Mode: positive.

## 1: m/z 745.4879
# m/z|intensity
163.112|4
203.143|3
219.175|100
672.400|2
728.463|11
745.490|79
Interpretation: Tentatively CC(C)(C)c1cc(Cn2c(=O)n(Cc3cc(C(C)(C)C)c(O)c(C(C)(C)C)c3)c(=O)n(Cc3cc(C(C)(C)C)c(O)c(C(C)(C)C)c3)c2=O)ccc1O (C44H61N3O6, [M+NH4]+). Class: Benzene and substituted derivatives. Confidence 0.67. Eluted at 4.2 min.
Peak assignments: 163.112: C11H15O+; 219.175: C15H23O+; 728.463: C44H62N3O6+ loss of NH3; 745.490: C44H65N4O6+ (precursor)
Candidates for C44H61N3O6 [M+NH4]+, with the chance of each: CC(C)(C)c1cc(Cn2c(=O)n(Cc3cc(C(C)(C)C)c(O)c(C(C)(C)C)c3)c(=O)n(Cc3cc(C(C)(C)C)c(O)c(C(C)(C)C)c3)c2=O)ccc1O (67%); none of these (33%)

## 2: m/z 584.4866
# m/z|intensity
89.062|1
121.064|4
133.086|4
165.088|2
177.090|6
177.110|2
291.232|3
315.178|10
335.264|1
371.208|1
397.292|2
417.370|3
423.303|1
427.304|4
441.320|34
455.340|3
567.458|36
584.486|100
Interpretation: Ion formula probably C34H66NO6+. This spectrum alone may not be enough to confirm it. Eluted at 4.4 min.

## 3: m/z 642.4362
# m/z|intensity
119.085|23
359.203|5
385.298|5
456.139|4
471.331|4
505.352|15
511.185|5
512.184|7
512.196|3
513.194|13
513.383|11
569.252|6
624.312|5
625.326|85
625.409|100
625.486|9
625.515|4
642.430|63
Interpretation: Neutral losses: NH3 to 625.409. Small ions: 119.085 C9H11+. Eluted at 4.6 min.

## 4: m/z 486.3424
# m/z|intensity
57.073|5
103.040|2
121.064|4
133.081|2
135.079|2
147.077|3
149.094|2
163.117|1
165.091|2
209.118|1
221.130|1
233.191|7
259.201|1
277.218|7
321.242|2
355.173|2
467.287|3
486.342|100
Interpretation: Ion formula probably C26H48NO7+. This scan alone may not settle the call. Eluted at 3.8 min.

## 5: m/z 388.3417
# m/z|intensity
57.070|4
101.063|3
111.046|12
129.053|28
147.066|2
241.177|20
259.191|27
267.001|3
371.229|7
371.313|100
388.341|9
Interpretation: Ion formula probably C22H46NO4+. This spectrum alone may not be enough to confirm it. Eluted at 4.2 min.

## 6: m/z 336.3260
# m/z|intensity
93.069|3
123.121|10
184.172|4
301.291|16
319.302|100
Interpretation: Ion formula probably C22H42NO+. Confidence 0.84. Eluted at 3.8 min.
Peak assignments: 301.291: C22H37+ loss of H2O + NH3; 319.302: C22H39O+ loss of NH3

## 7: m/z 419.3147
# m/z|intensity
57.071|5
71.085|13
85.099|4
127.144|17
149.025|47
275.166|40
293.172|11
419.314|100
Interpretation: The ion is C26H43O4+. This scan alone may not settle the call. Eluted at 4.9 min.

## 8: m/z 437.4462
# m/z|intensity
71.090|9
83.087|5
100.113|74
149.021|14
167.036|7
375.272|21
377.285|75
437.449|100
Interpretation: Ion formula probably C28H57N2O+. This scan alone may not settle the call. Eluted at 4.5 min.

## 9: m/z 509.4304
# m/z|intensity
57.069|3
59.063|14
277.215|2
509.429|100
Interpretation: Ion formula probably C30H57N2O4+. This ion alone may not settle the call. Eluted at 3.9 min.

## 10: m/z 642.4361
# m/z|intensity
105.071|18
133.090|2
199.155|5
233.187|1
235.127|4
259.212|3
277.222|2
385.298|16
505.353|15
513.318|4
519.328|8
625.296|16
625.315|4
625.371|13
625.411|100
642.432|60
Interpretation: Neutral losses: NH3 to 625.411. Small ions: 105.071 C8H9+. Eluted at 5.0 min.

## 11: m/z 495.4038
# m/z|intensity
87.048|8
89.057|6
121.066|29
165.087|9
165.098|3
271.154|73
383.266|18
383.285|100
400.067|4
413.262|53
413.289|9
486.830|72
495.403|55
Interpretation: Ion formula probably C30H55O5+. This ion alone may not settle the call. Eluted at 3.9 min.

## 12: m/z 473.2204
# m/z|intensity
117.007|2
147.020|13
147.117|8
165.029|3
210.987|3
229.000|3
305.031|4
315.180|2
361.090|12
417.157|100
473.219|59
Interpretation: Neutral losses: C4H8 to 417.157. Small ions: 147.117 C11H15+. Eluted at 4.5 min.

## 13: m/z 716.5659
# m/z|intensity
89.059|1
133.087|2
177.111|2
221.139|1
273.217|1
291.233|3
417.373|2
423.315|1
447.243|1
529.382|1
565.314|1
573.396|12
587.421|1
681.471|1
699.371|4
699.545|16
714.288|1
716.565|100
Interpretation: Neutral losses: NH3 to 699.545. Small ions: 133.087 C6H13O3+, 89.059 C4H9O2+. Eluted at 4.2 min.

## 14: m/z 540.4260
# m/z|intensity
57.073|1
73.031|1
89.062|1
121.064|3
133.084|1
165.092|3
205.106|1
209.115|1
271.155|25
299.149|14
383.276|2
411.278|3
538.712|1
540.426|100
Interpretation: Ranked ion formulas (unconfirmed): C31H58NO6+ (67% of fragment height). If C31H58NO6+: peaks explained: 411.278 C23H39O6+, 299.149 C15H23O6+, 271.155 C14H23O5+, 165.092 C10H13O2+, 121.064 C8H9O+. Eluted at 4.1 min.

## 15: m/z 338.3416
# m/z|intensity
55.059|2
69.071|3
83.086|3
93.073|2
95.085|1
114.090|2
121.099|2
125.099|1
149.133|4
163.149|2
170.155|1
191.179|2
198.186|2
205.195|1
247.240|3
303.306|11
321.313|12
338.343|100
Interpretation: The ion is C22H44NO+. Eluted at 4.4 min.

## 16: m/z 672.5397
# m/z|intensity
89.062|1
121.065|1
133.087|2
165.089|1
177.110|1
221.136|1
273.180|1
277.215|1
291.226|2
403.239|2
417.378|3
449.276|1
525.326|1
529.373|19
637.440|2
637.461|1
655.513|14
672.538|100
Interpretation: Neutral losses: NH3 to 655.513. Small ions: 133.087 C6H13O3+. Eluted at 4.4 min.

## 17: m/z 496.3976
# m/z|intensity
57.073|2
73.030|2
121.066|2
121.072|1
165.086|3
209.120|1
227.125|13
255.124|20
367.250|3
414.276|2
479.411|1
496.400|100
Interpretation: Ion formula probably C29H54NO5+. This ion alone may not settle the call. Confidence 0.56. Eluted at 4.3 min.
Peak assignments: 255.124: C13H19O5+; 367.250: C21H35O5+ loss of C8H19N; 496.400: C29H54NO5+ (precursor)

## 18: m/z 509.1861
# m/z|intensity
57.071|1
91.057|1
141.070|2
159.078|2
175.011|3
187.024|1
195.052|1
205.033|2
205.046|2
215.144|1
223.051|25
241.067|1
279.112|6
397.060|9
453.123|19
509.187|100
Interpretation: Reads as metal adduct ion. Confidence 0.66. Eluted at 4.8 min.

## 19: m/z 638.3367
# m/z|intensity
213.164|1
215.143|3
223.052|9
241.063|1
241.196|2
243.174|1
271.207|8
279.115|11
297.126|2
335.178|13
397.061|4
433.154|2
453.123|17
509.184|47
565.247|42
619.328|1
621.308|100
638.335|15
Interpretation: Ion formula probably C33H54NO7P2+. Confidence 0.59. Eluted at 4.7 min.
Peak assignments: 223.052: C11H12O3P+; 271.207: C19H27O+; 279.115: C15H20O3P+; 335.178: C19H28O3P+; 453.123: C21H27O7P2+ loss of C12H27N; 509.184: C25H35O7P2+ loss of C8H19N; 565.247: C29H43O7P2+ loss of C4H11N; 621.308: C33H51O7P2+ loss of NH3; 638.335: C33H54NO7P2+ (precursor)
Candidates for C33H50O7P2 [M+NH4]+, with the chance of each: CC(C)(C)c1ccc(OP2OCC3(CO2)COP(=O)(Oc2ccc(C(C)(C)C)cc2C(C)(C)C)OC3)c(C(C)(C)C)c1 (39%); none of these (61%)

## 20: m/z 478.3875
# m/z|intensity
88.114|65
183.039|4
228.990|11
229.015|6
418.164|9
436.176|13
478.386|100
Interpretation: Ion formula probably C29H52NO4+. This scan alone may not settle the call. Eluted at 3.9 min.

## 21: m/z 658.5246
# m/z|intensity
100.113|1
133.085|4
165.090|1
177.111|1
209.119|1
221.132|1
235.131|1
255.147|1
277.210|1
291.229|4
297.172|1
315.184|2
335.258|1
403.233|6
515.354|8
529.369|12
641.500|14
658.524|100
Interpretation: Neutral losses: NH3 to 641.500. Small ions: 100.113 C6H14N+. Eluted at 3.8 min.

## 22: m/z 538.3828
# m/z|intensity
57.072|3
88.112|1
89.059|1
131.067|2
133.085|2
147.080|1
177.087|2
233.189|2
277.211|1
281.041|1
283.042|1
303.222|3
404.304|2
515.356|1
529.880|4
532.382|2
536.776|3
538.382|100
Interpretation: Small ions: 89.059 C4H9O2+, 88.112 C5H14N+. Eluted at 3.8 min.

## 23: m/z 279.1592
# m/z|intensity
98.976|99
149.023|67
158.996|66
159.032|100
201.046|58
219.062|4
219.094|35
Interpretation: Reads as calcium adduct ion (CaC10H27N2O4+). Confidence 0.73. Eluted at 3.8 min.

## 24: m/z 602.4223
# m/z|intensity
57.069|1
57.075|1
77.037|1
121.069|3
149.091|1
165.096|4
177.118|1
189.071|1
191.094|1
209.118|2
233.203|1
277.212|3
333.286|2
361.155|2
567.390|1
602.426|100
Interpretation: Neutral losses: H2O + NH3 to 567.390. Small ions: 149.091 C5H13N2O3+, 57.069 C4H9+. Eluted at 4.6 min.

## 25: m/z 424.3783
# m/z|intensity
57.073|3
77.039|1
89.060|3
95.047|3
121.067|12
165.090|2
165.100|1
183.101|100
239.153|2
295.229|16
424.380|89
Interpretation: Ion formula probably C26H50NO3+. Confidence 0.66. Eluted at 4.1 min.
Peak assignments: 183.101: C10H15O3+; 295.229: C18H31O3+ loss of C8H19N; 424.380: C26H50NO3+ (precursor)

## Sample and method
Organism or sample type: Rattus norvegicus
Strain: high capacity runner (HCR)
Treatment: 10 minutes exercise
Material: isolated skeletal muscle mitochondria (gastrocnemius)
Method: positive mode
Study: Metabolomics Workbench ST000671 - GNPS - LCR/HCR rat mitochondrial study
Keywords: Metabolomics Workbench, ST000671, MS analysis
Repository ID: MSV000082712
